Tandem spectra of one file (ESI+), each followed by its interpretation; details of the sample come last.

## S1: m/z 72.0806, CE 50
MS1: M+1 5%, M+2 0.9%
72.081	100	C4H10N+ precursor
69.800	2
57.057	12
56.631	2
55.054	79	C4H7+ loss of NH3
44.049	2
41.988	2
41.654	2
Interpretation: The ion is C4H10N+. tR 19.4 min.

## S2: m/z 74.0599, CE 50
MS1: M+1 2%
74.060	100	C3H8NO+ precursor
66.955	10
62.726	11
58.997	10
57.033	44	C3H5O+ loss of NH3
56.049	85	C3H6N+ loss of H2O
46.065	21	C2H8N+ loss of CO
Interpretation: Likely formula C3H7NO ([M+H]+, ion C3H8NO+). tR 19.4 min.
Candidates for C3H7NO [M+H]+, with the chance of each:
  Aminoacetone, CC(=O)CN (0.39)
  Propanamide, CCC(N)=O (0.09)
  2-aminoprop-2-en-1-ol, C=C(N)CO (0.03)
  other (0.49)

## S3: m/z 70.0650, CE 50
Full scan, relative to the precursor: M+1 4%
70.065	100	C4H8N+ precursor
68.049	1
43.054	1	C3H7+ loss of HCN
42.025	1
41.039	1	C3H5+ loss of CH3N
Interpretation: The ion is C4H8N+. tR 19.4 min.

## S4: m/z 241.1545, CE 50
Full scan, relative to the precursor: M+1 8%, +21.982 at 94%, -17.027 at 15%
160.156	63
82.065	100	C5H8N+
72.080	66	C4H10N+
70.065	97	C4H8N+
55.981	61
Interpretation: Ion formula probably C12H21N2O3+. tR 19.4 min.

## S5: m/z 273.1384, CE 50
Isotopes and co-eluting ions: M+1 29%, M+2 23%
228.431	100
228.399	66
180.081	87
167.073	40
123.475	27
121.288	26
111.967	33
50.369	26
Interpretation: Ion formula probably C19H17N2+. A better scan would help confirm this. Much of the strong signal is not assigned to this ion. tR 19.4 min.

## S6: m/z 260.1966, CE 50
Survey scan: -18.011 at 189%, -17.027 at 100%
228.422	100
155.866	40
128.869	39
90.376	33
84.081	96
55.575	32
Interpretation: The ion is C12H26N3O3+. A better scan would help confirm this. Much of the strong signal is not assigned to this ion. tR 19.4 min.

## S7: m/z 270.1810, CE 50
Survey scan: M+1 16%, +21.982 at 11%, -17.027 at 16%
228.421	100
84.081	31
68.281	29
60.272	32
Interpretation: The ion is C13H24N3O3+. A better scan would help confirm this. Much of the strong signal is not assigned to this ion. tR 19.4 min.

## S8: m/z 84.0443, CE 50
84.044	93	C4H6NO+ precursor
56.223	12
56.049	100	C3H6N+ loss of CO
41.155	15
40.466	15
Interpretation: Likely formula C4H5NO ([M+H]+, ion C4H6NO+). A better scan would help confirm this. The spectrum may be mixed. tR 19.4 min.

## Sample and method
Acquired on: Thermo Orbitrap Exploris 240
Run type: pooled QC
Sample: material: Bacterial cells
Project: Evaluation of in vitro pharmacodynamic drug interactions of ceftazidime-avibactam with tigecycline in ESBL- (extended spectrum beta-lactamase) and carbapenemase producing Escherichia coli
